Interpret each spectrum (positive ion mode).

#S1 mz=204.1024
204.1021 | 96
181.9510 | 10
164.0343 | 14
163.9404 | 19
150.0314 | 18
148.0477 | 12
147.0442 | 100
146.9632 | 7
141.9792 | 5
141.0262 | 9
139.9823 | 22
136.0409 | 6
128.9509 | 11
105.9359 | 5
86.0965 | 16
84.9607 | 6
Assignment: Ion formula probably C12H14NO2+. tR 0.8 min.

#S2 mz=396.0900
396.0903 | 100 = C15H19NNaO10+ precursor
313.1536 | 11
265.0818 | 41
252.9677 | 11
232.0552 | 7
231.0477 | 79 = C7H12NaO7+
230.0818 | 5 = C13H12NO3+
212.0698 | 5 = C13H10NO2+
203.0530 | 12 = C6H12NaO6+
193.0638 | 8
185.0441 | 5 = C8H9O5+
166.0500 | 34 = C8H8NO3+
160.0373 | 11 = C7H7NNaO2+
147.0442 | 22 = C9H7O2+
138.0566 | 5
133.0609 | 21
87.0562 | 7
86.0967 | 10 = C5H12N+
Assignment: [M+Na]+ of C15H19NO10; probably DIMBOA + O-Hex, COc1ccc2c(c1)OC(OC1OC(CO)C(O)C(O)C1O)C(=O)N2O or a near isomer. A better scan would help confirm this. tR 0.7 min.
Structure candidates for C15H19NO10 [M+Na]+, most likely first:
DIMBOA + O-Hex, COc1ccc2c(c1)OC(OC1OC(CO)C(O)C(O)C1O)C(=O)N2O 75%
not listed 25%

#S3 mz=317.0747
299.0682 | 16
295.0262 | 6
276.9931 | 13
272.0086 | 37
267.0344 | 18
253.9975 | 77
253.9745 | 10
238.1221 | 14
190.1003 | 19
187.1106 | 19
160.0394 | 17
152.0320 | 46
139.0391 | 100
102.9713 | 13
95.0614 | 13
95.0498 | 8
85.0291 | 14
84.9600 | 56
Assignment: Small ions: 139.0391 C7H7O3+, 95.0498 C6H7O+, 85.0291 C4H5O2+. tR 0.8 min.

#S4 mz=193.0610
193.0610 | 77 = C9H9N2O3+ precursor
170.9732 | 5
167.0538 | 7
166.0501 | 100 = C8H8NO3+
165.0660 | 6 = C8H9N2O2+
151.0591 | 6
150.0552 | 63 = C8H8NO2+
149.0713 | 4 = C8H9N2O+
138.0551 | 26 = C7H8NO2+
135.0441 | 54 = C8H7O2+
123.0442 | 5 = C7H7O2+
122.0602 | 5 = C7H8NO+
110.0602 | 15 = C6H8NO+
95.0492 | 11 = C6H7O+
Assignment: C9H9N2O3+; most likely C9H8N2O3 as [M+H]+. No structure assigned. tR 0.8 min.

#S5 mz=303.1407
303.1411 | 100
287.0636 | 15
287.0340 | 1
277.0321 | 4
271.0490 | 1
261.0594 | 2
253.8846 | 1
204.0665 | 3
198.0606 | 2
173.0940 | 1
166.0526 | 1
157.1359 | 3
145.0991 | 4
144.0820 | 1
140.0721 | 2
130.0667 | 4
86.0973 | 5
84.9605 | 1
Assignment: Small ions: 86.0973 C5H12N+. Commonly read as 86.0973 (leucine or isoleucine immonium), though other structures fit. tR 1.1 min.

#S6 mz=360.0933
198.0398 | 13 = C8H8NO5+
182.0453 | 11 = C8H8NO4+
181.0328 | 11
180.0293 | 100 = C8H6NO4+
164.0345 | 34 = C8H6NO3+
153.0381 | 5
152.0344 | 51 = C7H6NO3+
136.0396 | 4 = C7H6NO2+
124.0396 | 4 = C6H6NO2+
96.0445 | 7 = C5H6NO+
85.0286 | 6 = C4H5O2+
Assignment: Tentatively TRIBOA-glucoside, O=C1C(OC2OC(CO)C(O)C(O)C2O)Oc2cc(O)ccc2N1O or a related isomer (C14H17NO10, [M+H]+). tR 0.9 min.
Structure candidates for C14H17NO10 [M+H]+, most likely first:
TRIBOA-glucoside, O=C1C(OC2OC(CO)C(O)C(O)C2O)Oc2cc(O)ccc2N1O 54%
not listed 46%

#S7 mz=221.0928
221.0925 | 73 = C11H13N2O3+ precursor
205.0697 | 14
204.1596 | 11
204.1055 | 14
204.0658 | 100 = C11H10NO3+
191.0603 | 13
190.1440 | 15
178.1228 | 27
176.0709 | 20 = C10H10NO2+
172.1333 | 46
163.0391 | 20 = C9H7O3+
161.0601 | 22 = C10H9O2+
147.0442 | 10 = C9H7O2+
144.1404 | 12
120.0824 | 11
119.0492 | 25 = C8H7O+
116.0709 | 14 = C5H10NO2+
90.9777 | 10
Assignment: Ion formula probably C11H13N2O3+. tR 1.0 min.
Structure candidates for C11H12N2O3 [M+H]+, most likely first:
5-hydroxy-l-tryptophan, NC(Cc1c[nH]c2ccc(O)cc12)C(=O)O 22%
not listed 78%

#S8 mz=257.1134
239.1530 | 15
212.9860 | 7
212.0591 | 7
194.0474 | 7
185.0140 | 6
167.0543 | 11
166.0499 | 100 = C8H8NO3+
163.0391 | 59 = C9H7O3+
140.0702 | 17 = C7H10NO2+
138.0550 | 42 = C7H8NO2+
133.0875 | 14
128.0718 | 6
123.1183 | 24
110.0608 | 9 = C6H8NO+
89.0607 | 21 = C4H9O2+
84.9604 | 11
84.0817 | 12 = C5H10N+
81.0706 | 5 = C6H9+
Assignment: Ion formula probably C11H17N2O5+. A better scan would help confirm this. tR 0.9 min.

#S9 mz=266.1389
266.1387 | 100 = C14H20NO4+ precursor
248.1290 | 25 = C14H18NO3+
248.0954 | 8
225.9596 | 10
215.0227 | 28
214.0152 | 19
212.9871 | 9
197.0150 | 10
192.0684 | 11
178.0501 | 30 = C9H8NO3+
176.0707 | 20 = C10H10NO2+
167.0556 | 12
166.0501 | 32 = C8H8NO3+
136.0636 | 24
134.0966 | 33 = C9H12N+
106.0746 | 9
105.0701 | 82 = C8H9+
84.9597 | 15
Assignment: Ion formula probably C14H20NO4+. tR 0.9 min.

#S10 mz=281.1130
263.0705 | 23
249.0907 | 18
241.0029 | 18
235.1478 | 24
228.0208 | 28
221.0956 | 23
204.0655 | 33 = C11H10NO3+
194.0842 | 38
193.0974 | 100 = C10H13N2O2+
176.0706 | 34 = C10H10NO2+
166.0499 | 71 = C8H8NO3+
164.0707 | 62 = C9H10NO2+
162.0413 | 23
150.0555 | 22 = C8H8NO2+
147.0459 | 20
139.0631 | 30 = C7H9NO2+•
136.0618 | 40
96.0454 | 16 = C5H6NO+
Assignment: Ion formula probably C13H17N2O5+. tR 0.9 min.

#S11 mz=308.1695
292.0924 | 86
291.1629 | 15
290.1596 | 100 = C13H24NO6+
285.0128 | 13
275.0707 | 11
273.1516 | 16
272.1490 | 87 = C13H22NO5+
267.0025 | 14
237.0870 | 30
230.1386 | 17 = C11H20NO4+
224.1289 | 12 = C12H18NO3+
212.1288 | 16 = C11H18NO3+
146.1177 | 41 = C7H16NO2+
144.0672 | 10
127.0406 | 11
102.0551 | 16 = C4H8NO2+
100.1124 | 13 = C6H14N+
86.0966 | 31 = C5H12N+
Assignment: C13H26NO7+; most likely C13H25NO7 as [M+H]+. No structure assigned. Likely class: Carboxylic acids and derivatives. A better scan would help confirm this. tR 0.9 min.

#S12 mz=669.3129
669.3139 | 79 = C34H45N4O10+ precursor
494.2856 | 8
493.2814 | 17 = C28H37N4O4+
265.0858 | 17 = C17H13O3+
251.0703 | 11 = C16H11O3+
229.2026 | 14 = C11H25N4O+
214.1916 | 48 = C11H24N3O+
200.1762 | 7 = C10H22N3O+
171.1495 | 12 = C9H19N2O+
169.1337 | 12 = C9H17N2O+
155.1181 | 33 = C8H15N2O+
129.1388 | 22 = C7H17N2+
112.1121 | 21 = C7H14N+
110.0965 | 7 = C7H12N+
100.0758 | 34 = C5H10NO+
99.0998 | 7
98.0965 | 100 = C6H12N+
84.0810 | 18 = C5H10N+
Assignment: C34H45N4O10+; most likely C34H44N4O10 as [M+H]+. No structure assigned. tR 0.7 min.

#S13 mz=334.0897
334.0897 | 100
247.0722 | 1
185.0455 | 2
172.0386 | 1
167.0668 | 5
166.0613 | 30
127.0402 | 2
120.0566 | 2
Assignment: Ion formula probably C14H17NNaO7+. Another ion of the same compound would help confirm this. tR 1.0 min.

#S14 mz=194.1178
194.1177 | 100 = C11H16NO2+ precursor
178.0500 | 96
172.9534 | 5
170.9734 | 5
167.0537 | 10
166.0500 | 66
150.0551 | 88 = C8H8NO2+
140.0708 | 13 = C7H10NO2+
139.0635 | 7
138.0551 | 9 = C7H8NO2+
137.0473 | 5
136.0477 | 5
135.0441 | 57 = C8H7O2+
123.0442 | 9 = C7H7O2+
122.0602 | 8 = C7H8NO+
110.0602 | 10 = C6H8NO+
107.0492 | 5 = C7H7O+
95.0492 | 10 = C6H7O+
Assignment: Composition C11H16NO2+; not identified further. A better scan would help confirm this. tR 0.8 min.

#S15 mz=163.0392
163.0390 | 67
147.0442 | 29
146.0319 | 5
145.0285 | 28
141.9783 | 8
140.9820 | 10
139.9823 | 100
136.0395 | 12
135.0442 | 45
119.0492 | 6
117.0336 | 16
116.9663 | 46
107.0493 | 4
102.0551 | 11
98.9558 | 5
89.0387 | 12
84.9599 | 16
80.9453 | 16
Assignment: Ion formula probably C9H7O3+. Some main peaks are unassigned, so the spectrum may be mixed. tR 0.9 min.

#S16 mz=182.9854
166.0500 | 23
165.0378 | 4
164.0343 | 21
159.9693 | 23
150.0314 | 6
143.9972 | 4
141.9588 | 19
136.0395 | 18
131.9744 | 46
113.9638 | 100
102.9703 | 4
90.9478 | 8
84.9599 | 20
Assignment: Likely inorganic or metal-containing ion. tR 0.9 min.

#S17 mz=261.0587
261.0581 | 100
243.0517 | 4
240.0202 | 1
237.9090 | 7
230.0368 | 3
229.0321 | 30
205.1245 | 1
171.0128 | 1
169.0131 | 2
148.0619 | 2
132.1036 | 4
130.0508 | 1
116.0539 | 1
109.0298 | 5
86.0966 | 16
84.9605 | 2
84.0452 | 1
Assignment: Mass differences fit CH4O to 229.0321. tR 1.0 min.

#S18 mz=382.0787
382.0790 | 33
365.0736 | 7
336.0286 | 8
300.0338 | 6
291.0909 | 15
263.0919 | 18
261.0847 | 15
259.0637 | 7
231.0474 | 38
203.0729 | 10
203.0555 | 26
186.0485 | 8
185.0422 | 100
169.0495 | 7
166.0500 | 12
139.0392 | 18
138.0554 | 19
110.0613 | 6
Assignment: Small ions: 139.0392 C7H7O3+, 138.0554 C7H8NO2+. tR 0.8 min.

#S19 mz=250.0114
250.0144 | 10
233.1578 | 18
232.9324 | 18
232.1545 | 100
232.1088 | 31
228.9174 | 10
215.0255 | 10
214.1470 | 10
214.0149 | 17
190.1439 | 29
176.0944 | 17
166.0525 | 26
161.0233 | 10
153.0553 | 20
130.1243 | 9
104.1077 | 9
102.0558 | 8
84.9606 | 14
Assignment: Ion formula probably C9H9KNO5+. Another ion of the same compound would help confirm this. Some main peaks are unassigned, so the spectrum may be mixed. tR 0.9 min.

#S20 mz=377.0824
377.0851 | 49 = C16H18NaO9+ precursor
233.0269 | 59 = C6H10NaO8+
215.0852 | 13
215.0528 | 37 = C7H12NaO6+
199.0633 | 8
198.0397 | 17
197.0448 | 7 = C9H9O5+
185.0214 | 14 = C9H6NaO3+
181.0330 | 9
180.0293 | 100
169.0260 | 23 = C9H6NaO2+
163.0389 | 27 = C9H7O3+
156.1020 | 17
155.0726 | 8
152.0344 | 12
147.0443 | 47 = C9H7O2+
140.0702 | 11
85.0294 | 9 = C4H5O2+
Assignment: Ion formula probably C16H18NaO9+. tR 1.0 min.

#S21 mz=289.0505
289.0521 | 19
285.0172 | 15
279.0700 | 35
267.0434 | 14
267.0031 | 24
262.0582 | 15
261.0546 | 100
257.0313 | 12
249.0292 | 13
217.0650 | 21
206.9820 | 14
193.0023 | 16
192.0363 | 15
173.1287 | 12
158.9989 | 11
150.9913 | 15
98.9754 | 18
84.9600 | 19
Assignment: Probably not a sample metabolite as such: iron adduct ion, FeC12H18O3Na+. tR 1.0 min.

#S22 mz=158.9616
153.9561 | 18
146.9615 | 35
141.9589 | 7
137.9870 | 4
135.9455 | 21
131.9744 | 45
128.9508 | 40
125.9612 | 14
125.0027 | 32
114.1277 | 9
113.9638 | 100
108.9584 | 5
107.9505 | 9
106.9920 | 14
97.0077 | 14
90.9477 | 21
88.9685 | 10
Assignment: Likely inorganic or metal-containing ion. tR 0.9 min.

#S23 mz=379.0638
379.0625 | 25 = C15H16NaO10+ precursor
233.0269 | 100 = C6H10NaO8+
199.0620 | 4
181.0350 | 8 = C5H9O7+
169.0262 | 38 = C9H6NaO2+
166.0523 | 10
148.0488 | 4
147.0442 | 52 = C9H7O2+
140.0700 | 4
138.0551 | 22
104.1070 | 19
Assignment: Ion formula probably C15H16NaO10+. Another ion of the same compound would help confirm this. tR 1.0 min.

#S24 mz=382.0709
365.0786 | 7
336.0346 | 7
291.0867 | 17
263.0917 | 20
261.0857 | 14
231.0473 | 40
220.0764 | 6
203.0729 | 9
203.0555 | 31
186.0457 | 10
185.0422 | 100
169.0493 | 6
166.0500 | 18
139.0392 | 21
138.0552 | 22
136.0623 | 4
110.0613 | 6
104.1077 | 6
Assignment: Candidate ion formulas, none certain: C15H16N3O7S+, score 0.72. If right, neutral C15H15N3O7S, [M+H]+. If C15H16N3O7S+: fragment formulas: 263.0917 C14H15O5+, 231.0473 C13H11O2S+, 203.0555 C8H11O6+, 185.0422 C12H9S+, 169.0493 C8H9O4+, 166.0500 C8H8NO3+, 139.0392 C7H7O3+, 138.0552 C7H8NO2+. tR 0.8 min.

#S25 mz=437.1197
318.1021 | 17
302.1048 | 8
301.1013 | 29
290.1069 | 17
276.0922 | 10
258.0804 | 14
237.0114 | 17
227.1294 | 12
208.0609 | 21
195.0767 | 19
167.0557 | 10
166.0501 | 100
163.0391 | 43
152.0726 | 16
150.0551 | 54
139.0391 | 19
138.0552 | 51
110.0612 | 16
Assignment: Small ions: 139.0391 C7H7O3+, 138.0552 C7H8NO2+. tR 1.0 min.

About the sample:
Sample origin: Zea mays
MS platform: Q-Exactive
Preparation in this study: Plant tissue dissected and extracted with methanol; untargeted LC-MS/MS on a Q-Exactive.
Extract: methanol
Treatment: untreated control
Material: corn plant tissue
Data set: Corn-Bacillus Interaction V
Keywords: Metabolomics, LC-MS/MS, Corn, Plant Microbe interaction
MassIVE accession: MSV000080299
